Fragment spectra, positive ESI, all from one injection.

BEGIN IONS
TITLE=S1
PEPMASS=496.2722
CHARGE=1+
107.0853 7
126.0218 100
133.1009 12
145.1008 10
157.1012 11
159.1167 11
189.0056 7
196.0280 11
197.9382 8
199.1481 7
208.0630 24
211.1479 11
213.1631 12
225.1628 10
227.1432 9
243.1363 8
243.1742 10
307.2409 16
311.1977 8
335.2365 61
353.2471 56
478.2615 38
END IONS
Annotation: Fragments: 478.2615 C26H40NO5S+, 353.2471 C24H33O2+, 335.2365 C24H31O+, 307.2409 C23H31+, 208.0630 C7H14NO4S+, 126.0218 C2H8NO3S+. Likely CC(CCC(=O)NCCS(=O)(=O)O)C1CCC2C3C(O)CC4CC(=O)CCC4(C)C3CC(O)C12C or a close isomer (C26H43NO7S, [M+H-H2O]+). Likely class: Steroids and steroid derivatives. Elutes at 3.4 min.
Structure candidates, most likely first: CC(CCC(=O)NCCS(=O)(=O)O)C1CCC2C3C(O)CC4CC(=O)CCC4(C)C3CC(O)C12C as [M+H-H2O]+ (0.19) | CC(CCC(=O)NCCS(=O)(=O)O)C1CCC2C3CCC4CC(=O)CCC4(C)C3=CC(O)C12C as [M+H]+ (in silico) (0.11) | not listed (0.70)

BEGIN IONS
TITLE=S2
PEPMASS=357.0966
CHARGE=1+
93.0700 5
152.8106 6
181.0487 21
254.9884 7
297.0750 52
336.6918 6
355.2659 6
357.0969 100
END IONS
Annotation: Tentative composition C19H17O7+. Elutes at 3.4 min.

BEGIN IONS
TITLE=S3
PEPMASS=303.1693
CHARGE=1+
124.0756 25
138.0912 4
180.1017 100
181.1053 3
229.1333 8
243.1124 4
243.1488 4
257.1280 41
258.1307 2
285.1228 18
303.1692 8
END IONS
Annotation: Tentative composition C17H23N2O3+. Elutes at 3.6 min.

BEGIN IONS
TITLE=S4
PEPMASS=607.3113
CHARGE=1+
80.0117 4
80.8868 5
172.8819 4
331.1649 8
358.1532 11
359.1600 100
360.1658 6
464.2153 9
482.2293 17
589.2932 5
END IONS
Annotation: Main product ions: 482.2293 C26H32N3O6+, 359.1600 C19H23N2O5+. Likely formula C33H42N4O7 ([M+H]+, ion C33H43N4O7+). Elutes at 3.6 min.

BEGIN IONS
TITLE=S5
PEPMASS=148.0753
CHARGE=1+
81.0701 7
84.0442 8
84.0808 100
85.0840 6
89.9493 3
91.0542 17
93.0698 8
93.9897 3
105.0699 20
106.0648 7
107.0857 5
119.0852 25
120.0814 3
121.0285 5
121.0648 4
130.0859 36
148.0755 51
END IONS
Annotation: The ion is C9H10NO+. Elutes at 3.6 min.

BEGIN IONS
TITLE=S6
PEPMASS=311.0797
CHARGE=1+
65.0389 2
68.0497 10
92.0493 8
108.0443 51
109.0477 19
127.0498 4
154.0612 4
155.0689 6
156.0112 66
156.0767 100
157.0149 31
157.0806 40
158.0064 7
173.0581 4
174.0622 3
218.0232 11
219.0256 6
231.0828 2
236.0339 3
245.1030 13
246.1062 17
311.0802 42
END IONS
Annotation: Peaks explained: 156.0767 C6H10N3O2+, 156.0112 C6H6NO2S+. [M+H]+ of C12H14N4O4S, probably Sulfadimethoxine, COc1cc(NS(=O)(=O)c2ccc(N)cc2)nc(OC)n1. Likely class: Benzene and substituted derivatives. Elutes at 3.6 min.
Structure candidates for C12H14N4O4S [M+H]+, most likely first: Sulfadimethoxine, COc1cc(NS(=O)(=O)c2ccc(N)cc2)nc(OC)n1 (0.79) | sulphamoprine, COc1cc(OC)nc(NS(=O)(=O)c2ccc(N)cc2)n1 (0.09) | Sulfadoxine, COc1ncnc(NS(=O)(=O)c2ccc(N)cc2)c1OC (0.05) | not listed (0.07)

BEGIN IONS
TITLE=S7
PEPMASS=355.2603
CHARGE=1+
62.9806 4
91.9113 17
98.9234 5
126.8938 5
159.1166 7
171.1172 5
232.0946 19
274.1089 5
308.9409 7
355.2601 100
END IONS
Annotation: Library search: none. No formula scored well. By mass alone: 159.1166 C12H15+. Elutes at 3.7 min.

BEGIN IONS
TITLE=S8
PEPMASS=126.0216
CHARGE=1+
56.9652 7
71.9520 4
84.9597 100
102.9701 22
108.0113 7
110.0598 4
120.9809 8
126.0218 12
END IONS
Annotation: The ion is C2H8NO3S+. Much of the strong signal is not assigned to this ion. Elutes at 3.8 min.

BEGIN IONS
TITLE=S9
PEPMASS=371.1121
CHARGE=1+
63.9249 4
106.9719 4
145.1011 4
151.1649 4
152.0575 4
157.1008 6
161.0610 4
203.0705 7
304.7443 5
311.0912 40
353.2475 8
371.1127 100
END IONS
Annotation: The ion is C20H19O7+. A better scan would help confirm this. Elutes at 3.8 min.

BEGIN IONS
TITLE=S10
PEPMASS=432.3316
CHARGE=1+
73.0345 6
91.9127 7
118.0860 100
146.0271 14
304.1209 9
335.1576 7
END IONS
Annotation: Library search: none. Formula candidates: C23H46NO6+ (41% of fragment height). By mass alone: 118.0860 C5H12NO2+. Elutes at 4.0 min.

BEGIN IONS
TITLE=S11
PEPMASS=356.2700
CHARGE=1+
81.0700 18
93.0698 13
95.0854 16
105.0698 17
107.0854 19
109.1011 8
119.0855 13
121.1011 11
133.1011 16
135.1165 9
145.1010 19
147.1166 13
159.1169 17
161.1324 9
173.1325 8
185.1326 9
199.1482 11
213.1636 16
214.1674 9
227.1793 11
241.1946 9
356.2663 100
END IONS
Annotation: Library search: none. Formula candidates: C22H34N3O+ (96% of fragment height). The first would be C22H33N3O as [M+H]+. By mass alone: 159.1169 C12H15+, 147.1166 C11H15+, 145.1010 C11H13+, 133.1011 C10H13+, 107.0854 C8H11+, 105.0698 C8H9+, 95.0854 C7H11+, 81.0700 C6H9+. Elutes at 4.3 min.

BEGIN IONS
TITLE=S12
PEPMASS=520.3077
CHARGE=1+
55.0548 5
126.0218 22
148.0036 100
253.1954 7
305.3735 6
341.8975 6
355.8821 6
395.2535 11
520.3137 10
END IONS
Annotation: Tentative composition C27H47NNaO5S+. A better scan would help confirm this. Elutes at 4.4 min.

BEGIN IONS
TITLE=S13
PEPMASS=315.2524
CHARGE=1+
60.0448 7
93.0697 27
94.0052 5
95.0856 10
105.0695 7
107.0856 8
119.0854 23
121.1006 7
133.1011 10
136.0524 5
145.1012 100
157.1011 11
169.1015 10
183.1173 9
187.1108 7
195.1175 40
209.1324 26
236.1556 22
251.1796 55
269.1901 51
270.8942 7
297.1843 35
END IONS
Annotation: Tentative composition C18H35O4+. Another ion of the same compound would help confirm this. Elutes at 4.4 min.

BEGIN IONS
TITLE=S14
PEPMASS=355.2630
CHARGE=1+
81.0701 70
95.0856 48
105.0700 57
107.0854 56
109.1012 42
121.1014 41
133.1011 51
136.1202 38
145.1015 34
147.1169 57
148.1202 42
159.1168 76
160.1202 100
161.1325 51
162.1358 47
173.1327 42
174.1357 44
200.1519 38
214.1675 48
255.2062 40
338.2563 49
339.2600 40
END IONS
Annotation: Tentative composition C24H35O2+. Elutes at 4.6 min.

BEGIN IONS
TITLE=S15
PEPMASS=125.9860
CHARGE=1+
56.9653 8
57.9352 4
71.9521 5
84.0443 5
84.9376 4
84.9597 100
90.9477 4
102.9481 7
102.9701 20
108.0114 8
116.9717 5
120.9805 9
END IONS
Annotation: Reads as inorganic or metal-containing ion. Elutes at 5.2 min.

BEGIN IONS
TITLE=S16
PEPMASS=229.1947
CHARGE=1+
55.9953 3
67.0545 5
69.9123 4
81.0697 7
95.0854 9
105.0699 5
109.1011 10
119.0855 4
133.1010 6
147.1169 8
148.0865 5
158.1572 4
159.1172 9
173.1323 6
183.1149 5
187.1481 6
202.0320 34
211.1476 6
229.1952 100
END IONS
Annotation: Tentative composition C17H25+. Elutes at 5.2 min.
Structure candidates for C17H24 [M+H]+, most likely first: CC1CC2C3C45CCC36C4CC(C5)C2(C)C6C1 (0.10) | C=C1CC2(C)C1CC1C3CCC(=C)C3(C)CC12 (0.03) | not listed (0.87)

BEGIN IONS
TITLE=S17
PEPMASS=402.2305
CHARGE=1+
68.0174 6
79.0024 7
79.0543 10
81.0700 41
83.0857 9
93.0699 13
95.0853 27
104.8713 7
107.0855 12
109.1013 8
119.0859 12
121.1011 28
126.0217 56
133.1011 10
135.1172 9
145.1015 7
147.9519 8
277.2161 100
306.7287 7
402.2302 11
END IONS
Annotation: Fragments: 277.2161 C18H29O2+, 126.0217 C2H8NO3S+. Tentatively the lipid FA 18:3;O amide of taurine (C20H35NO5S, [M+H]+). Elutes at 5.2 min.

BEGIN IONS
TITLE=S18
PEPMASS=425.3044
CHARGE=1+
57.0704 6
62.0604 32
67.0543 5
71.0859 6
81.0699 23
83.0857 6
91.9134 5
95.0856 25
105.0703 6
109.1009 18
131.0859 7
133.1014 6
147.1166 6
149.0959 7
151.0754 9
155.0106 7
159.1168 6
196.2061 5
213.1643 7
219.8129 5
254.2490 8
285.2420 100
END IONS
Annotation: Assigned ions: 285.2420 C17H33O3+, 95.0856 C7H11+, 81.0699 C6H9+. Tentative composition C28H41O3+. Elutes at 5.6 min.

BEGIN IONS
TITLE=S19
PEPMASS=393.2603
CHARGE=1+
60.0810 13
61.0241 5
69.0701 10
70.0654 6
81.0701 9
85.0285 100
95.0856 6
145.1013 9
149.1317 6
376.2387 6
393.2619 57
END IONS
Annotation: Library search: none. No formula scored well. By mass alone: 149.1317 C11H17+, 145.1013 C11H13+, 95.0856 C7H11+, 85.0285 C4H5O2+, 81.0701 C6H9+, 70.0654 C4H8N+, 69.0701 C5H9+, 60.0810 C3H10N+. Elutes at 5.7 min.

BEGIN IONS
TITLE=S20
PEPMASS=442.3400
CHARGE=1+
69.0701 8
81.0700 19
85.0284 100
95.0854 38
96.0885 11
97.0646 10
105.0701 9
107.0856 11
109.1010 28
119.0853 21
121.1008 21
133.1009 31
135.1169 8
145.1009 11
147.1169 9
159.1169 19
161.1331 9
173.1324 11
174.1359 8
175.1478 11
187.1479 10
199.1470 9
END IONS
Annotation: Tentative composition C29H45O3+. The selected precursor is its M+1 isotope peak. Elutes at 6.1 min.

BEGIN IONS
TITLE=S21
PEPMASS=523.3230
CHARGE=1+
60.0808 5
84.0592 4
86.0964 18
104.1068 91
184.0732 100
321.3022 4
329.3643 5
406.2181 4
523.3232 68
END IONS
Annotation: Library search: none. No formula scored well. By mass alone: 104.1068 C5H14NO+, 86.0964 C5H12N+. Elutes at 6.8 min.

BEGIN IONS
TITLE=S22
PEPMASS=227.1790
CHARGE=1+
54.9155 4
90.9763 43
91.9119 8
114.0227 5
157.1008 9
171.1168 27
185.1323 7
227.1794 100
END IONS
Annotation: The ion is C17H23+. A better scan would help confirm this. Elutes at 7.3 min.

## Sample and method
Sample origin: Mus musculus
Mass spectrometer: Q Exactive
Study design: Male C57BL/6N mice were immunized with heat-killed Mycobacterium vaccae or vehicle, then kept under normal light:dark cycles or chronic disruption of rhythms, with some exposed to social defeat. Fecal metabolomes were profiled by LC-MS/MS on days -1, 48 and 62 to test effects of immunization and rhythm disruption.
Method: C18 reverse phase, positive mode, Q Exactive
Social defeat: SHC
Material: feces
Time: day 48
Treatment: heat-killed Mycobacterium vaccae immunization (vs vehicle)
Setting: chronic disruption of rhythms
Strain: C57BL/6N
Latitude and longitude as deposited: 40.10 N, 107.25 W
Title: ONR Primary - Stool
